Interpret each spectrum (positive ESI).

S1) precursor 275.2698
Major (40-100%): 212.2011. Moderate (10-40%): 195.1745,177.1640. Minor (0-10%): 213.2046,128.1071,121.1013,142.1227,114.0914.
Candidate ion formulas, none certain: C15H35N2O2+, score 0.13. RT 280 s.

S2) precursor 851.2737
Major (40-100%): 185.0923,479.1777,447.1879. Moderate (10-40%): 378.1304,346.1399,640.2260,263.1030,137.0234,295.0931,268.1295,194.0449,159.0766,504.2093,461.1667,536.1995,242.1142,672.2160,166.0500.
[M+H]+ of C39H42N6O16; a weak lead is Bacillibactin F, CC1OC(=O)C(NC(=O)CNC(=O)c2cccc(O)c2O)C(C)OC(=O)C(NC(=O)CNC(=O)c2cccc(O)c2O)C(C)OC(=O)C1NC(=O)CNC(=O)c1ccccc1 or something close to it. Class: Peptidomimetics. RT 277 s.
Assigned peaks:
672.2160 = C30H34N5O13+
378.1304 = C17H20N3O7+
346.1399 = C17H20N3O5+
268.1295 = C12H18N3O4+
263.1030 = C13H15N2O4+
242.1142 = C10H16N3O4+
194.0449 = C9H8NO4+
185.0923 = C8H13N2O3+
166.0500 = C8H8NO3+
159.0766 = C6H11N2O3+
137.0234 = C7H5O3+
Structure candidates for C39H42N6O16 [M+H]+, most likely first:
11% Bacillibactin F, CC1OC(=O)C(NC(=O)CNC(=O)c2cccc(O)c2O)C(C)OC(=O)C(NC(=O)CNC(=O)c2cccc(O)c2O)C(C)OC(=O)C1NC(=O)CNC(=O)c1ccccc1
89% other

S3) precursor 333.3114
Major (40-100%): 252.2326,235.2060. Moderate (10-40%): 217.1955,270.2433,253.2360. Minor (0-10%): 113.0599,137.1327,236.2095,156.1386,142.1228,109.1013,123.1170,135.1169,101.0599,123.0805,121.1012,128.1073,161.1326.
Fragments with one fitting formula: 113.0599 C6H9O2+. Candidate ion formulas, none certain: C18H41N2O3+, score 0.09. RT 256 s.

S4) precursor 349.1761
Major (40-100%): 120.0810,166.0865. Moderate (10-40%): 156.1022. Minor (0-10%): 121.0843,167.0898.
Likely formula C18H24N2O5 ([M+H]+, ion C18H25N2O5+). Class: Carboxylic acids and derivatives. RT 287 s.
Assigned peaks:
166.0865 = C9H12NO2+
156.1022 = C8H14NO2+
120.0810 = C8H10N+

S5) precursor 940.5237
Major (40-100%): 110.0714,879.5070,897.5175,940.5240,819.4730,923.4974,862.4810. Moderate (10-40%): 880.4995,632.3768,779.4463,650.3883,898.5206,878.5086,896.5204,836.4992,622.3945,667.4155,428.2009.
Mass differences fit NH3 to 923.4974, HNCO to 897.5175. Fragments with one fitting formula: 110.0714 C5H8N3+. Commonly read as 110.0714 (histidine immonium), though other structures fit. RT 324 s.

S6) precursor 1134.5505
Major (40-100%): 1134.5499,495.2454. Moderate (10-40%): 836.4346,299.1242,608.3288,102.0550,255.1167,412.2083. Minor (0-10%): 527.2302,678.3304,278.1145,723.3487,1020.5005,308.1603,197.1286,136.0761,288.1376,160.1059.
Fragments with one fitting formula: 136.0761 C8H10NO+, 102.0550 C4H8NO2+. RT 244 s.

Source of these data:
Source: Bacillus sp. OK061
Acquired on: Q Exactive
Extract: methanol-water (1:1)
Medium: R2A
Material: culture supernatant
Method: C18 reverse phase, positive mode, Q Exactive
Strain: Bacillus sp. OK061
Data set: Populus trees 153 microbial isolates
Accession: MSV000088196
